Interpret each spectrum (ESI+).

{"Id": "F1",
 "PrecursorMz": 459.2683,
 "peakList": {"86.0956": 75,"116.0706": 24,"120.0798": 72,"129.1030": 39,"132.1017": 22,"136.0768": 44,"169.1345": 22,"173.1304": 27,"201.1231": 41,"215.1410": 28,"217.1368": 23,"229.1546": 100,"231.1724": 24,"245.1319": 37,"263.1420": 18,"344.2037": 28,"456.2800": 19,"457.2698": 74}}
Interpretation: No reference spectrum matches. No confident formula. Small ions: 169.1345 C9H17N2O+, 136.0768 C8H10NO+, 116.0706 C5H10NO2+, 86.0956 C5H12N+. Possible markers: 136.0768 (tyrosine immonium), 86.0956 (leucine or isoleucine immonium). It comes off at 173 s.

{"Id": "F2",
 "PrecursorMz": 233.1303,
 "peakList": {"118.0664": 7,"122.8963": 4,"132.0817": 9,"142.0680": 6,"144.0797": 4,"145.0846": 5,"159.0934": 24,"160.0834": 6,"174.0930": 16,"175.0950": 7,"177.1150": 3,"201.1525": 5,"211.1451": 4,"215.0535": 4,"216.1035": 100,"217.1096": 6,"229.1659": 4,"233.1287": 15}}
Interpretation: Likely formula C13H16N2O2 ([M+H]+, ion C13H17N2O2+). This scan alone may not settle the call. It comes off at 171 s.
Peak formulas, by exact mass: 118.0664 C8H8N+; 132.0817 C9H10N+; 174.0930 C11H12NO+ loss of C2H5NO; 216.1035 C13H14NO2+ loss of NH3; 233.1287 precursor

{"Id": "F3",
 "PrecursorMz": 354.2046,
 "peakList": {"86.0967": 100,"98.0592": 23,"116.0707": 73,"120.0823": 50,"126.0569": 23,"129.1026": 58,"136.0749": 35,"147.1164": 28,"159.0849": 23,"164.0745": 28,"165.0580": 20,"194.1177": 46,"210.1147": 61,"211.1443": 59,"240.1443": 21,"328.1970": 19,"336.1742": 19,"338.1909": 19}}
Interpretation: Best ion formula, uncertain: C17H28N3O5+. This scan alone may not settle the call. It comes off at 174 s.
Candidates for C17H27N3O5 [M+H]+, with the chance of each: CC=C(NC(C)=O)C(=O)NC(C(=O)N1CCCC1C(=O)O)C(C)CC (in silico): 0.06; CC=C(NC(C)=O)C(=O)NC(CC(C)C)C(=O)N1CCCC1C(=O)O (in silico): 0.04; not listed: 0.90
Peak formulas, by exact mass: 86.0967 C5H12N+; 98.0592 C5H8NO+; 116.0707 C5H10NO2+; 129.1026 C6H13N2O+; 136.0749 C8H10NO+; 147.1164 C11H15+; 165.0580 C12H7N+•; 194.1177 C11H16NO2+; 210.1147 C14H14N2+•; 211.1443 C11H19N2O2+

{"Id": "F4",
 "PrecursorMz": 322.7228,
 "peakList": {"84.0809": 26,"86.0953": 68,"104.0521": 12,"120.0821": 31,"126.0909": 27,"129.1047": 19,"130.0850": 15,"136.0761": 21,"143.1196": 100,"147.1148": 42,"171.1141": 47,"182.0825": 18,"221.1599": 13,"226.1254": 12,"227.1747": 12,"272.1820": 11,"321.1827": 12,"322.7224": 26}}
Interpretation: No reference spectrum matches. No confident formula. Small ions: 120.0821 C8H10N+, 84.0809 C5H10N+. Possible markers: 120.0821 (phenylalanine immonium), 84.0809 (lysine or pipecolate immonium). It comes off at 171 s.

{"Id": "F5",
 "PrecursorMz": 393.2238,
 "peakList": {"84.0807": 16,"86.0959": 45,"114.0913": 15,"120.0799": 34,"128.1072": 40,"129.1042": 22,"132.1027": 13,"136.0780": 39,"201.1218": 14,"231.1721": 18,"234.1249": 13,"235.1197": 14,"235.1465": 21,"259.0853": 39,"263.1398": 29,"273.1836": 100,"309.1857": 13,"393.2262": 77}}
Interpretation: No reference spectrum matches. No confident formula. Losses from the precursor: C6H10O5 to 231.1721. Small ions: 132.1027 C6H14NO2+, 86.0959 C5H12N+, 84.0807 C5H10N+. Possible markers: 86.0959 (leucine or isoleucine immonium), 84.0807 (lysine or pipecolate immonium). It comes off at 163 s.

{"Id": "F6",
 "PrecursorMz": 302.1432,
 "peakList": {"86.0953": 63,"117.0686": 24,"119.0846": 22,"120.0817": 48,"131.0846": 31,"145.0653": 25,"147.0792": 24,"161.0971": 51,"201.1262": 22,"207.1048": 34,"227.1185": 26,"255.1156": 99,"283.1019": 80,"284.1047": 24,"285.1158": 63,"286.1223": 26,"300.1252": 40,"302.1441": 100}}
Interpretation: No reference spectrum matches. No confident formula. Losses from the precursor: NH3 to 285.1158. Small ions: 120.0817 C8H10N+. Possible markers: 120.0817 (phenylalanine immonium). It comes off at 177 s.

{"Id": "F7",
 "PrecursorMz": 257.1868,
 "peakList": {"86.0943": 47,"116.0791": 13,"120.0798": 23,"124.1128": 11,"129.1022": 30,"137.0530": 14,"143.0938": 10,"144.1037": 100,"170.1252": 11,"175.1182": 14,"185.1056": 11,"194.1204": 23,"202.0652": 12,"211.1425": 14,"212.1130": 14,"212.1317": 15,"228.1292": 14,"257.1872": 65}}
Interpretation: Best ion formula, uncertain: C13H25N2O3+. This scan alone may not settle the call. Some main peaks are unassigned, so the spectrum may be mixed. It comes off at 171 s.

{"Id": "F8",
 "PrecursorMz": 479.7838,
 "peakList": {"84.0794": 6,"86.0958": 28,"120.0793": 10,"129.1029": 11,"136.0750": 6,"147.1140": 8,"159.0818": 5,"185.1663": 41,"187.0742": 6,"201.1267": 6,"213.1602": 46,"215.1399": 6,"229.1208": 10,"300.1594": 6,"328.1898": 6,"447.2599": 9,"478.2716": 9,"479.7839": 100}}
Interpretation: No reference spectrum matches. No confident formula. Small ions: 86.0958 C5H12N+. Possible markers: 86.0958 (leucine or isoleucine immonium). It comes off at 159 s.

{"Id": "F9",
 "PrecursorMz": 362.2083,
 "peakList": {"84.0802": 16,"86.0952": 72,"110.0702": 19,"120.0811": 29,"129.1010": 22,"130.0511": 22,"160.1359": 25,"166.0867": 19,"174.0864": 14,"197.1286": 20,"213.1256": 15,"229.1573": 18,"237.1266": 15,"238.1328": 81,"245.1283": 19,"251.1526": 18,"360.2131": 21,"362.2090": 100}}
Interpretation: Likely formula C19H27N3O4 ([M+H]+, ion C19H28N3O4+). This scan alone may not settle the call. It comes off at 172 s.
Peak formulas, by exact mass: 84.0802 C5H10N+; 120.0811 C8H10N+; 130.0511 C5H8NO3+; 166.0867 C9H12NO2+; 174.0864 C6H12N3O3+; 197.1286 C10H17N2O2+; 213.1256 C13H15N3+•; 229.1573 C14H19N3+•; 237.1266 C17H17O+; 238.1328 C12H18N2O3+•; 245.1283 C14H17N2O2+; 251.1526 C14H21NO3+•; 362.2090 precursor

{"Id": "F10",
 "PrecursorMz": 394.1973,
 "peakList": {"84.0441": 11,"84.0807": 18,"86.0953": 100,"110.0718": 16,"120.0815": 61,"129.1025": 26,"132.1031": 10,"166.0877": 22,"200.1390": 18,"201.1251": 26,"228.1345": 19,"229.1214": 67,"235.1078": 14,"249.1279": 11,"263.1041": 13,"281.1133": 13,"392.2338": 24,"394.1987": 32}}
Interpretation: Likely formula C19H27N3O6 ([M+H]+, ion C19H28N3O6+). It comes off at 169 s.
Candidates for C19H27N3O6 [M+H]+, with the chance of each: Leu-Asp-Phe, CC(C)CC(N)C(=O)NC(CC(=O)O)C(=O)NC(Cc1ccccc1)C(=O)O: 0.15; Asp-Leu-Phe, CC(C)CC(NC(=O)C(N)CC(=O)O)C(=O)NC(Cc1ccccc1)C(=O)O: 0.09; Phe-Asp-Leu, CC(C)CC(NC(=O)C(CC(=O)O)NC(=O)C(N)Cc1ccccc1)C(=O)O: 0.07; Leu-Phe-Asp, CC(C)CC(N)C(=O)NC(Cc1ccccc1)C(=O)NC(CC(=O)O)C(=O)O: 0.06; Ile-Asp-Phe, CCC(C)C(N)C(=O)NC(CC(=O)O)C(=O)NC(Cc1ccccc1)C(=O)O: 0.05; not listed: 0.58
Peak formulas, by exact mass: 84.0441 C4H6NO+; 84.0807 C5H10N+; 110.0718 C5H8N3+; 120.0815 C8H10N+; 129.1025 C6H13N2O+; 132.1031 C6H14NO2+; 166.0877 C9H12NO2+; 200.1390 C9H18N3O2+; 201.1251 C9H17N2O3+; 228.1345 C10H18N3O3+; 235.1078 C12H15N2O3+; 249.1279 C18H17O+; 263.1041 C13H15N2O4+; 281.1133 C13H17N2O5+; 394.1987 precursor

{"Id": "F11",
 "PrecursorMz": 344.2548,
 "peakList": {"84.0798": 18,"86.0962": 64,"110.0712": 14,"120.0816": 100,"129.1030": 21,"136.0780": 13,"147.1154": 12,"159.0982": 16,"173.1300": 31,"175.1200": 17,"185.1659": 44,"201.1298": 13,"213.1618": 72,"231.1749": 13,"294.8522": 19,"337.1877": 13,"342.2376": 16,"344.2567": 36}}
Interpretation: Likely formula C17H33N3O4 ([M+H]+, ion C17H34N3O4+). This scan alone may not settle the call. It comes off at 174 s.
Candidates for C17H33N3O4 [M+H]+, with the chance of each: Ile-Val-Ile, CCC(C)C(N)C(=O)NC(C(=O)NC(C(=O)O)C(C)CC)C(C)C: 0.15; Leu-Val-Ile, CCC(C)C(NC(=O)C(NC(=O)C(N)CC(C)C)C(C)C)C(=O)O: 0.06; Leu-Val-Leu, CC(C)CC(N)C(=O)NC(C(=O)NC(CC(C)C)C(=O)O)C(C)C: 0.04; Val-Ile-Ile, CCC(C)C(NC(=O)C(NC(=O)C(N)C(C)C)C(C)CC)C(=O)O: 0.04; Ile-Val-Leu, CCC(C)C(N)C(=O)NC(C(=O)NC(CC(C)C)C(=O)O)C(C)C: 0.04; not listed: 0.67
Peak formulas, by exact mass: 84.0798 C5H10N+; 86.0962 C5H12N+; 110.0712 C5H8N3+; 120.0816 C8H10N+; 129.1030 C6H13N2O+; 173.1300 C8H17N2O2+; 185.1659 C10H21N2O+; 213.1618 C11H21N2O2+; 231.1749 C16H23O+; 344.2567 precursor

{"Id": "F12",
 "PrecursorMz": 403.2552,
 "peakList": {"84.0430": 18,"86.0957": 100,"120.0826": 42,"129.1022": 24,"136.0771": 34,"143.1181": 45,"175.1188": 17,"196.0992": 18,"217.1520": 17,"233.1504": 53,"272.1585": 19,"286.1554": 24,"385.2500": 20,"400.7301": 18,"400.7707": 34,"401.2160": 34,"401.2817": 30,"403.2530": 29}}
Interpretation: Likely formula C18H34N4O6 ([M+H]+, ion C18H35N4O6+). This scan alone may not settle the call. It comes off at 167 s.
Peak formulas, by exact mass: 86.0957 C5H12N+; 129.1022 C6H13N2O+; 136.0771 C8H10NO+; 143.1181 C7H15N2O+; 175.1188 C6H15N4O2+; 196.0992 C13H12N2+•; 233.1504 C10H21N2O4+; 286.1554 C16H20N3O2+; 403.2530 precursor

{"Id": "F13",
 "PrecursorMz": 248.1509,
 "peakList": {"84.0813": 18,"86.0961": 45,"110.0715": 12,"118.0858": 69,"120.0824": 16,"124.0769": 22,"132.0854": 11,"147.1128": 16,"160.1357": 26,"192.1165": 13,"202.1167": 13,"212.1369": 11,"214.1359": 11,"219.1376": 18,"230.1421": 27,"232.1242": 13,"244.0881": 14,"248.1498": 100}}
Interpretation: The ion is C11H22NO5+. This scan alone may not settle the call. It comes off at 157 s.

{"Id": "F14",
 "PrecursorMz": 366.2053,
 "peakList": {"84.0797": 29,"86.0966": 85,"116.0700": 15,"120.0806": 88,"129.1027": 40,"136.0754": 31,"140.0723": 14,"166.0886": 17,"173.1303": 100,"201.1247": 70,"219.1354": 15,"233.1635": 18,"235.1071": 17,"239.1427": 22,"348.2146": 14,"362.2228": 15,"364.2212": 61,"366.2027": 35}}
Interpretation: Likely formula C18H27N3O5 ([M+H]+, ion C18H28N3O5+). It comes off at 177 s.
Candidates for C18H27N3O5 [M+H]+, with the chance of each: Ser-Leu-Phe, CC(C)CC(NC(=O)C(N)CO)C(=O)NC(Cc1ccccc1)C(=O)O: 0.14; Leu-Ser-Phe, CC(C)CC(N)C(=O)NC(CO)C(=O)NC(Cc1ccccc1)C(=O)O: 0.13; Ser-Ile-Phe, CCC(C)C(NC(=O)C(N)CO)C(=O)NC(Cc1ccccc1)C(=O)O: 0.07; Thr-Val-Phe, CC(C)C(NC(=O)C(N)C(C)O)C(=O)NC(Cc1ccccc1)C(=O)O: 0.06; CC(C)CC(NC(=O)C(O)CN)C(=O)NC(Cc1ccccc1)C(=O)O: 0.04; not listed: 0.56
Peak formulas, by exact mass: 86.0966 C5H12N+; 116.0700 C5H10NO2+; 120.0806 C8H10N+; 129.1027 C6H13N2O+; 136.0754 C8H10NO+; 201.1247 C9H17N2O3+; 219.1354 C9H19N2O4+; 235.1071 C12H15N2O3+; 239.1427 C17H19O+; 366.2027 precursor

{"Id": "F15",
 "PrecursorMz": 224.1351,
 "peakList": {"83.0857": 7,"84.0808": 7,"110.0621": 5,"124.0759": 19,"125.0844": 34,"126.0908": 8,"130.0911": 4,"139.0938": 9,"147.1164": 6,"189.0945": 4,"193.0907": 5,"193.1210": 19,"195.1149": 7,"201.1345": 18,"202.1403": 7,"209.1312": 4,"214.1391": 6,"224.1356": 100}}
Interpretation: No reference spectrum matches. No confident formula. Small ions: 84.0808 C5H10N+. Possible markers: 84.0808 (lysine or pipecolate immonium). It comes off at 161 s.

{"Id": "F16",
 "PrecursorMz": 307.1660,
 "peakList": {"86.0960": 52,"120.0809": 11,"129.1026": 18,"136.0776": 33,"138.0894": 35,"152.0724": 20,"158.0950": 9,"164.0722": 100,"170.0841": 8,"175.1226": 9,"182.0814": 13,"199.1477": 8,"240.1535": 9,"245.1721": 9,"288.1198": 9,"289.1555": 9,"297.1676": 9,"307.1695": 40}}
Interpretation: Best ion formula, uncertain: C16H23N2O4+. It comes off at 179 s.
Peak formulas, by exact mass: 86.0960 C5H12N+; 120.0809 C8H10N+; 129.1026 C6H13N2O+; 164.0722 C9H10NO2+; 175.1226 C11H15N2+; 182.0814 C9H12NO3+; 199.1477 C15H19+; 289.1555 C16H21N2O3+ loss of H2O; 307.1695 precursor

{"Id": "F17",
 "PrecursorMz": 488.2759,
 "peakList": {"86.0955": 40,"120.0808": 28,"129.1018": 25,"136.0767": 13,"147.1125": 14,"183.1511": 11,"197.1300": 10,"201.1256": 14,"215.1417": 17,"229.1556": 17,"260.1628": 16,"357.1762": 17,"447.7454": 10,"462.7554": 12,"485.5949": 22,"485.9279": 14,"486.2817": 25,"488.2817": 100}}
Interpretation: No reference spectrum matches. No confident formula. Small ions: 147.1125 C6H15N2O2+, 136.0767 C8H10NO+, 120.0808 C8H10N+, 86.0955 C5H12N+. Possible markers: 136.0767 (tyrosine immonium), 120.0808 (phenylalanine immonium), 86.0955 (leucine or isoleucine immonium). It comes off at 169 s.

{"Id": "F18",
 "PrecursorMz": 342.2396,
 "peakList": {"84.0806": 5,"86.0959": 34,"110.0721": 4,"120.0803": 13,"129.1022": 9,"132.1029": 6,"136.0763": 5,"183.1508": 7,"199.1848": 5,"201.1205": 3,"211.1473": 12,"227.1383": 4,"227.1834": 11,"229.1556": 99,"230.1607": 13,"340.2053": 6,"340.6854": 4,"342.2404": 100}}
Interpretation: Likely diprotin A, CCC(C)C(N)C(=O)N1CCCC1C(=O)NC(C(=O)O)C(C)CC or a close isomer (C17H31N3O4, [M+H]+). Class: Carboxylic acids and derivatives. It comes off at 158 s.
Candidates for C17H31N3O4 [M+H]+, with the chance of each: diprotin A, CCC(C)C(N)C(=O)N1CCCC1C(=O)NC(C(=O)O)C(C)CC: 0.31; Leu-Pro-Ile, CCC(C)C(NC(=O)C1CCCN1C(=O)C(N)CC(C)C)C(=O)O: 0.06; Ile-Pro-Leu, CCC(C)C(N)C(=O)N1CCCC1C(=O)NC(CC(C)C)C(=O)O: 0.04; Leu-Pro-Leu, CC(C)CC(N)C(=O)N1CCCC1C(=O)NC(CC(C)C)C(=O)O: 0.03; not listed: 0.56
Peak formulas, by exact mass: 84.0806 C5H10N+; 86.0959 C5H12N+; 120.0803 C8H10N+; 129.1022 C6H13N2O+; 132.1029 C6H14NO2+; 136.0763 C8H10NO+; 183.1508 C10H19N2O+; 211.1473 C16H19+; 227.1383 C11H19N2O3+; 229.1556 C11H21N2O3+; 342.2404 precursor

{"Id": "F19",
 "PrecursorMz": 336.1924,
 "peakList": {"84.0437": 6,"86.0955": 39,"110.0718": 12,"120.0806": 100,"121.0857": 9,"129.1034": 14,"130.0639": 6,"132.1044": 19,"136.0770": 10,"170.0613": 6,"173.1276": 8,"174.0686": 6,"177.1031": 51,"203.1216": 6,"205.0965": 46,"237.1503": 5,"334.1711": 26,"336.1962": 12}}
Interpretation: Likely formula C17H25N3O4 ([M+H]+, ion C17H26N3O4+). It comes off at 175 s.
Candidates for C17H25N3O4 [M+H]+, with the chance of each: Gly-Phe-Leu, CC(C)CC(NC(=O)C(Cc1ccccc1)NC(=O)CN)C(=O)O: 0.19; Gly-Phe-Ile, CCC(C)C(NC(=O)C(Cc1ccccc1)NC(=O)CN)C(=O)O: 0.09; not listed: 0.72
Peak formulas, by exact mass: 84.0437 C4H6NO+; 86.0955 C5H12N+; 110.0718 C5H8N3+; 120.0806 C8H10N+; 129.1034 C6H13N2O+; 136.0770 C8H10NO+; 170.0613 C11H8NO+; 173.1276 C8H17N2O2+; 177.1031 C10H13N2O+; 205.0965 C11H13N2O2+; 237.1503 C14H21O3+ loss of C3H5N3O; 336.1962 precursor

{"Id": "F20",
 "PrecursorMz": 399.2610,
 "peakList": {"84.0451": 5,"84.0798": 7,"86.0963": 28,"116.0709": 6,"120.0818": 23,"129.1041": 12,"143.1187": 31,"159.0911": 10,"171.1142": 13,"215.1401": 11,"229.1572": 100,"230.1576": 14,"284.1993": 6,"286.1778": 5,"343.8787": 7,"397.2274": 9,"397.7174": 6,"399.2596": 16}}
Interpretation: The ion is C19H35N4O5+. This scan alone may not settle the call. It comes off at 174 s.

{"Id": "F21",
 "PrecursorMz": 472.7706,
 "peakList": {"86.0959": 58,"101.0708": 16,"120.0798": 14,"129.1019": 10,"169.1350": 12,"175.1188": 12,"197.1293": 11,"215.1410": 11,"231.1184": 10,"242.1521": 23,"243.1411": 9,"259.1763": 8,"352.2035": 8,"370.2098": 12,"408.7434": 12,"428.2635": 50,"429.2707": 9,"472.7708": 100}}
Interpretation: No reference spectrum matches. No confident formula. Small ions: 169.1350 C9H17N2O+, 101.0708 C4H9N2O+, 86.0959 C5H12N+. Possible markers: 86.0959 (leucine or isoleucine immonium). It comes off at 177 s.

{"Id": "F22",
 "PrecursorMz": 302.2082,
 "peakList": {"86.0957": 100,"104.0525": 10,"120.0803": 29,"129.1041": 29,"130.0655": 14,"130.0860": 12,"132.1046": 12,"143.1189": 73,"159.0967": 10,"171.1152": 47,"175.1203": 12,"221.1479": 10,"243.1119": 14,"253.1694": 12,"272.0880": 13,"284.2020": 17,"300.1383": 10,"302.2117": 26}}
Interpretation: Likely formula C14H27N3O4 ([M+H]+, ion C14H28N3O4+). It comes off at 165 s.
Candidates for C14H27N3O4 [M+H]+, with the chance of each: Gly-Ile-Ile, CCC(C)C(NC(=O)C(NC(=O)CN)C(C)CC)C(=O)O: 0.09; Gly-Leu-Ile, CCC(C)C(NC(=O)C(CC(C)C)NC(=O)CN)C(=O)O: 0.07; Gly-Ile-Leu, CCC(C)C(NC(=O)CN)C(=O)NC(CC(C)C)C(=O)O: 0.07; Gly-Leu-Leu, CC(C)CC(NC(=O)C(CC(C)C)NC(=O)CN)C(=O)O: 0.07; CC(C)CC(N)C(=O)NCC(=O)NC(CC(C)C)C(=O)O: 0.04; not listed: 0.66
Peak formulas, by exact mass: 86.0957 C5H12N+; 120.0803 C8H10N+; 130.0655 C9H8N+; 130.0860 C6H12NO2+; 143.1189 C7H15N2O+

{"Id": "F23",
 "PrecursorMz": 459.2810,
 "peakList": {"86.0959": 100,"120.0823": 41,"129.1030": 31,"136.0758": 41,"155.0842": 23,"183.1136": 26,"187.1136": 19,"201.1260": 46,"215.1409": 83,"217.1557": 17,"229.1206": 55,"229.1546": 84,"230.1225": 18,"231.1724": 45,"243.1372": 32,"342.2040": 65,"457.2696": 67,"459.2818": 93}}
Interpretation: Likely formula C21H38N4O7 ([M+H]+, ion C21H39N4O7+). It comes off at 157 s.
Peak formulas, by exact mass: 86.0959 C5H12N+; 120.0823 C8H10N+; 129.1030 C6H13N2O+; 136.0758 C8H10NO+; 183.1136 C9H15N2O2+; 187.1136 C13H15O+; 201.1260 C12H15N3+•; 215.1409 C10H19N2O3+; 217.1557 C10H21N2O3+; 229.1206 C13H15N3O+•; 229.1546 C11H21N2O3+; 231.1724 C11H23N2O3+; 342.2040 C16H28N3O5+; 459.2818 precursor

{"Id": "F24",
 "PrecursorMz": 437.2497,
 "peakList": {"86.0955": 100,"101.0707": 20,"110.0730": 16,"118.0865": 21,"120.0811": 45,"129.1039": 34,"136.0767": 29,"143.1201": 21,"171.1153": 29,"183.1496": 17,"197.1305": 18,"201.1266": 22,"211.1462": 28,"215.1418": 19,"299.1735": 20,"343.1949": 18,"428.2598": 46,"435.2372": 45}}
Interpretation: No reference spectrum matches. No confident formula. Small ions: 136.0767 C8H10NO+, 120.0811 C8H10N+, 118.0865 C5H12NO2+, 101.0707 C4H9N2O+, 86.0955 C5H12N+. Possible markers: 136.0767 (tyrosine immonium), 120.0811 (phenylalanine immonium), 86.0955 (leucine or isoleucine immonium). It comes off at 177 s.

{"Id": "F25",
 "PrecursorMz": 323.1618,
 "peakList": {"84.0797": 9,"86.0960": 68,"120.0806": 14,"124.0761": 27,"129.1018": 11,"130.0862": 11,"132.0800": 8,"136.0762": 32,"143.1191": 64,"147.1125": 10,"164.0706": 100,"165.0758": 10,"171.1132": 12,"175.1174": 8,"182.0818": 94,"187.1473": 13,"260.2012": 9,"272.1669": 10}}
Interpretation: Best ion formula, uncertain: C16H23N2O5+. This scan alone may not settle the call. It comes off at 169 s.
Peak formulas, by exact mass: 86.0960 C5H12N+; 120.0806 C8H10N+; 124.0761 C7H10NO+; 129.1018 C6H13N2O+; 130.0862 C6H12NO2+; 132.0800 C9H10N+; 136.0762 C8H10NO+; 143.1191 C7H15N2O+; 147.1125 C6H15N2O2+; 164.0706 C9H10NO2+; 171.1132 C8H15N2O2+; 182.0818 C9H12NO3+; 187.1473 C14H19+

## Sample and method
Organism or sample type: Mus musculus
MS platform: maXis
Sample metadata: antibiotics: none; material: feces; genotype: Cd8a knockout; treatment: high-fat diet; time: 6 months; strain: C57Bl/6; method: reverse phase C18, ESI positive, maXis Impact HD; health: NASH, obesity, CD8KO; extract: ethanol-water (9:1)
Project: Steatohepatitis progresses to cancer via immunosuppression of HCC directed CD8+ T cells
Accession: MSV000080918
